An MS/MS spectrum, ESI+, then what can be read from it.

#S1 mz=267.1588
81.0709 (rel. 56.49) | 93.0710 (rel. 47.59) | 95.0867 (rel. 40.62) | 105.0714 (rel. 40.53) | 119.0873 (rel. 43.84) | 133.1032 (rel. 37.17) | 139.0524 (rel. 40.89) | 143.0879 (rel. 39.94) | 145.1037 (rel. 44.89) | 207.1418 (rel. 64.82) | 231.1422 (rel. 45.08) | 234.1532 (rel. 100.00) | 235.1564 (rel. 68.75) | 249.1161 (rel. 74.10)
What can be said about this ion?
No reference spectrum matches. No confident formula. Low-mass fragments fit 93.0710 C7H9+, 81.0709 C6H9+. Elutes at 156 s.

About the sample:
Species: Mus musculus
Mass spectrometer: Q-Exactive
Preparation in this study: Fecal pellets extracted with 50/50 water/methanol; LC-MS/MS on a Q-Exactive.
This injection: cage: 3; medium: high-fat diet; time: collection 10; extract: 50/50 water/methanol; material: feces; genotype: LDLR knockout; setting: On counter; treatment: room air control; latitude and longitude as deposited: 32.84 N, 117.26 W; dose: 8 weeks
Data set: Mouse Fecal Metabolites
Keywords: Mouse, Fecal, Feces
